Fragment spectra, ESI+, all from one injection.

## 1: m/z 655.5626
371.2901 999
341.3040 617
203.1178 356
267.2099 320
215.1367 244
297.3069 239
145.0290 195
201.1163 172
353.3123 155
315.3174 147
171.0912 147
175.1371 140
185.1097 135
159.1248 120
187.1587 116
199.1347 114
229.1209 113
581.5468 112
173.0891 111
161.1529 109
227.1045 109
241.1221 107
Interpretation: Ion formula C43H75O4+; adduct and structure open. This scan alone may not settle the call. Some main peaks are unassigned, so the spectrum may be mixed. Retention time: 3469 s.

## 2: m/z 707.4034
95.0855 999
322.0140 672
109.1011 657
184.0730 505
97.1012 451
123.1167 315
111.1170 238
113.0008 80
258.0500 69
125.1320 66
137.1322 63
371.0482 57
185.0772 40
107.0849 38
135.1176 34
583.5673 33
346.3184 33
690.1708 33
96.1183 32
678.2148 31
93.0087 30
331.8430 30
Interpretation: Small ions: 137.1322 C10H17+, 125.1320 C9H17+, 123.1167 C9H15+, 111.1170 C8H15+, 109.1011 C8H13+, 97.1012 C7H13+, 95.0855 C7H11+. Retention time: 3470 s.

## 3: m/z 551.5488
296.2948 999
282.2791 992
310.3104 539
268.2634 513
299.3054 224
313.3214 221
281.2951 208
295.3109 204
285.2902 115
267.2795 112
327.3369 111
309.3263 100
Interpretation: [M+H]+ of C35H70N2O2; a weak lead is N-[2-(hexadecanoylamino)ethyl]heptadecanamide, CCCCCCCCCCCCCCCCC(=O)NCCNC(=O)CCCCCCCCCCCCCCC or something close to it. Class: Fatty Acyls. Retention time: 3474 s.
Possible structures for C35H70N2O2 [M+H]+ (probability): 57% N-[2-(hexadecanoylamino)ethyl]heptadecanamide, CCCCCCCCCCCCCCCCC(=O)NCCNC(=O)CCCCCCCCCCCCCCC | 8% N-[3-(hexadecanoylamino)propyl]hexadecanamide, CCCCCCCCCCCCCCCC(=O)NCCCNC(=O)CCCCCCCCCCCCCCC | 35% other
Peak assignments: 267.2795 = C17H35N2+ | 268.2634 = C17H34NO+ | 281.2951 = C18H37N2+ | 282.2791 = C18H36NO+ | 285.2902 = C17H37N2O+ | 295.3109 = C19H39N2+ | 296.2948 = C19H38NO+ | 299.3054 = C18H39N2O+ | 309.3263 = C20H41N2+ | 310.3104 = C20H40NO+ | 313.3214 = C19H41N2O+ | 327.3369 = C20H43N2O+

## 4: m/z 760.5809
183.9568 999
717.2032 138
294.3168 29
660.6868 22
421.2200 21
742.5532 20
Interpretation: Ion formula C42H83NO8P+; adduct and structure open. This scan alone may not settle the call. Retention time: 3476 s.

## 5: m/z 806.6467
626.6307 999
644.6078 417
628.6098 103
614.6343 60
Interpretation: Ion formula C48H88NO8+; adduct and structure open. This scan alone may not settle the call. Retention time: 3481 s.

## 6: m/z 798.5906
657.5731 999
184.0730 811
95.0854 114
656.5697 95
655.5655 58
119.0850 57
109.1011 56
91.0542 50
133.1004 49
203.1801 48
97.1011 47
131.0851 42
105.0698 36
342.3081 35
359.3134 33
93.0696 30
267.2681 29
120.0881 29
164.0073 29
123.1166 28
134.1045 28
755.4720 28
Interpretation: Losses from the precursor: C2H8NO4P to 657.5731. Small ions: 119.0850 C9H11+, 109.1011 C8H13+, 95.0854 C7H11+, 91.0542 C7H7+. Retention time: 3482 s.

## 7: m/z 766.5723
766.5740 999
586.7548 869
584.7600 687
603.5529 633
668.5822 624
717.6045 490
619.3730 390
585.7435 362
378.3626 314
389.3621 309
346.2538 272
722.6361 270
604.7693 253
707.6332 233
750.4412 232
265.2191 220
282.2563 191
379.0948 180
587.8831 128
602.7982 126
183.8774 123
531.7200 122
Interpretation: Ion formula probably C44H81NO7P+. Retention time: 3483 s.

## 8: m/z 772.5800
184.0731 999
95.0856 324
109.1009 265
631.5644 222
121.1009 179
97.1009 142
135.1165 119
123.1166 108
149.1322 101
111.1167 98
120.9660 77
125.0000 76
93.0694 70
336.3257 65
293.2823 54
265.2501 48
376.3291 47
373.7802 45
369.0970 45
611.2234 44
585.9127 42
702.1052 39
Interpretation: Ion formula probably C43H83NO8P+. This scan alone may not settle the call. Retention time: 3484 s.
Peak assignments: 93.0694 = C7H9+ | 95.0856 = C7H11+ | 97.1009 = C7H13+ | 109.1009 = C8H13+ | 111.1167 = C8H15+ | 121.1009 = C9H13+ | 123.1166 = C9H15+ | 125.0000 = C2H6O4P+ | 135.1165 = C10H15+ | 149.1322 = C11H17+ | 184.0731 = C5H15NO4P+ | 293.2823 = C20H37O+ | 336.3257 = C22H42NO+ | 631.5644 = C41H75O4+

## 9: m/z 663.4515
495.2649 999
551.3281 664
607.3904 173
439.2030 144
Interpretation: [M+H]+ of C42H63O4P, probably Tris(2,4-di-tert-butylphenyl)phosphate, CC(C)(C)c1ccc(OP(=O)(Oc2ccc(C(C)(C)C)cc2C(C)(C)C)Oc2ccc(C(C)(C)C)cc2C(C)(C)C)c(C(C)(C)C)c1. Class: Organic phosphoric acids and derivatives. Retention time: 3486 s.
Possible structures for C42H63O4P [M+H]+ (probability): 80% Tris(2,4-di-tert-butylphenyl)phosphate, CC(C)(C)c1ccc(OP(=O)(Oc2ccc(C(C)(C)C)cc2C(C)(C)C)Oc2ccc(C(C)(C)C)cc2C(C)(C)C)c(C(C)(C)C)c1 | 4% tris(3,5-ditert-butylphenyl) phosphate, CC(C)(C)c1cc(OP(=O)(Oc2cc(C(C)(C)C)cc(C(C)(C)C)c2)Oc2cc(C(C)(C)C)cc(C(C)(C)C)c2)cc(C(C)(C)C)c1 | 16% other
Peak assignments: 439.2030 = C26H32O4P+ | 495.2649 = C30H40O4P+ | 551.3281 = C34H48O4P+ | 607.3904 = C38H56O4P+ loss of C4H8

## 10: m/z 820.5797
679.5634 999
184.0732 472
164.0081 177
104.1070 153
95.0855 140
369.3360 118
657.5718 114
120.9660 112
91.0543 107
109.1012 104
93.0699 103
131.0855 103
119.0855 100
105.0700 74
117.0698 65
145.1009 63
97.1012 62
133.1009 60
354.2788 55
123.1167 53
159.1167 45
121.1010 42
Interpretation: Ion formula C47H83NO8P+; adduct and structure open. Class: Glycerophospholipids. Retention time: 3487 s.
Peak assignments: 91.0543 = C7H7+ | 93.0699 = C7H9+ | 95.0855 = C7H11+ | 97.1012 = C7H13+ | 104.1070 = C5H14NO+ | 105.0700 = C8H9+ | 109.1012 = C8H13+ | 117.0698 = C9H9+ | 119.0855 = C9H11+ | 121.1010 = C9H13+ | 123.1167 = C9H15+ | 131.0855 = C10H11+ | 133.1009 = C10H13+ | 145.1009 = C11H13+ | 159.1167 = C12H15+ | 184.0732 = C5H15NO4P+ | 354.2788 = C24H36NO+ | 369.3360 = C23H45O3+

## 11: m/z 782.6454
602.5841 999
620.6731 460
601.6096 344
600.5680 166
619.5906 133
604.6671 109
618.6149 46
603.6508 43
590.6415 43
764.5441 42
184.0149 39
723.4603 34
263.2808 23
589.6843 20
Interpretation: Tentatively the lipid HexCer 40:2;O2 (C46H87NO8, [M+H]+). Retention time: 3488 s.
Peak assignments: 602.5841 = C40H76NO2+ | 618.6149 = C41H80NO2+

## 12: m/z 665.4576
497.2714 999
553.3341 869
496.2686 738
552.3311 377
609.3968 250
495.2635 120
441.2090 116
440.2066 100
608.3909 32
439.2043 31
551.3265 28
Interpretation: Ion formula probably C42H64O4P+. The selected precursor is its M+2 isotope peak. Retention time: 3490 s.

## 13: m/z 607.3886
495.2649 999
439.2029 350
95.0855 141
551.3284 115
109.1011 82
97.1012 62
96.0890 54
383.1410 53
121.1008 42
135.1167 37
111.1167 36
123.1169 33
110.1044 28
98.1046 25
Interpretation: Ion C38H56O4P+, likely [M+H]+ of C38H55O4P; structure open. Retention time: 3494 s.
Possible structures for C38H55O4P [M+H]+ (probability): 15% CC(C)(C)c1ccc(OP(=O)(Oc2ccc(C(C)(C)C)cc2C(C)(C)C)Oc2ccc(C(C)(C)C)cc2C(C)(C)C)cc1 (in silico) | 6% (2-tert-butylphenyl) bis(2,4-ditert-butylphenyl) phosphate, CC(C)(C)c1ccc(OP(=O)(Oc2ccccc2C(C)(C)C)Oc2ccc(C(C)(C)C)cc2C(C)(C)C)c(C(C)(C)C)c1 | 79% other
Peak assignments: 95.0855 = C7H11+ | 97.1012 = C7H13+ | 109.1011 = C8H13+ | 121.1008 = C9H13+ | 383.1410 = C22H24O4P+ | 439.2029 = C26H32O4P+ | 495.2649 = C30H40O4P+ | 551.3284 = C34H48O4P+ loss of C4H8

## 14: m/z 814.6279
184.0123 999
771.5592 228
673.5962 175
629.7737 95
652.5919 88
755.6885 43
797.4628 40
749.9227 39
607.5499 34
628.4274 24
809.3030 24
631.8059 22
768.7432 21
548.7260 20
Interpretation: Ion formula probably C46H89NO8P+. This scan alone may not settle the call. Retention time: 3497 s.

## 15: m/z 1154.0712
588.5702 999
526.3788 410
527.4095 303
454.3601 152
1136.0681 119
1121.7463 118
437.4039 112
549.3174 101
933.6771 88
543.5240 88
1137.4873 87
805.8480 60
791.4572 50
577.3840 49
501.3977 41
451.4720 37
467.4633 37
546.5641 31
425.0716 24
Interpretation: Ion formula C72H142N2NaO6+; adduct and structure open. Another ion of the same compound would help confirm this. Some main peaks are unassigned, so the spectrum may be mixed. Retention time: 3501 s.

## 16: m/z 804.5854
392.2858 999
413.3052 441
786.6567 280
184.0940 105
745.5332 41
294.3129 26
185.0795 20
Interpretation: Ion formula probably C47H83NO7P+. Retention time: 3506 s.

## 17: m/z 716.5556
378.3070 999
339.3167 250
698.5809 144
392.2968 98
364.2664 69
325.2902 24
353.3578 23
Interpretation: Ion formula C40H79NO7P+; adduct and structure open. This scan alone may not settle the call. Retention time: 3506 s.

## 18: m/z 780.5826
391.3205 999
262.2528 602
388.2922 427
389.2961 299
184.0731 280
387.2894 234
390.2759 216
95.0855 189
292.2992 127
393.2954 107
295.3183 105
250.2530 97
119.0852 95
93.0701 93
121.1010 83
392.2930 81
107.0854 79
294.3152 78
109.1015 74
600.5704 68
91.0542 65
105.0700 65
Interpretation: Small ions: 121.1010 C9H13+, 119.0852 C9H11+, 109.1015 C8H13+, 107.0854 C8H11+, 105.0700 C8H9+, 95.0855 C7H11+, 93.0701 C7H9+, 91.0542 C7H7+. Retention time: 3509 s.

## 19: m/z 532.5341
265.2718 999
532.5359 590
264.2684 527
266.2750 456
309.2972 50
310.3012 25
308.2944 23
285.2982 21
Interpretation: Ion formula probably C36H68NO+. The selected precursor is its M+2 isotope peak. Retention time: 3509 s.

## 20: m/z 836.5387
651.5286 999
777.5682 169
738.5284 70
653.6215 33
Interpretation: Ion formula probably C46H79NO10P+. Retention time: 3512 s.

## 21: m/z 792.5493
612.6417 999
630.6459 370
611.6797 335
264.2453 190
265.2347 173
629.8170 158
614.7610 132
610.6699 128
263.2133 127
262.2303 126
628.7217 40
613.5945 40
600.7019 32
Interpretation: Ion formula C45H79NO8P+; adduct and structure open. This scan alone may not settle the call. Some main peaks are unassigned, so the spectrum may be mixed. Retention time: 3516 s.

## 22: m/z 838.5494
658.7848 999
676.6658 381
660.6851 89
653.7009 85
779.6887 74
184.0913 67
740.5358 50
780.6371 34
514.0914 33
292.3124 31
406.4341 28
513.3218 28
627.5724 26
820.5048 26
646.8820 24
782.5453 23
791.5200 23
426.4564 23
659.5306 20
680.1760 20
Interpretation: Ion formula probably C46H79NO10P+. The selected precursor is its M+2 isotope peak. Retention time: 3517 s.

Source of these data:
Sample origin: Mus musculus
MS platform: LTQ Orbitrap Velos
Time: 4 days
Strain: C57BL/6J
Material: brain cortex
Extract: MPLEx chloroform/methanol, lipid phase
Method: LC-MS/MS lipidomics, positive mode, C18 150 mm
Treatment: mock (PBS)
Study: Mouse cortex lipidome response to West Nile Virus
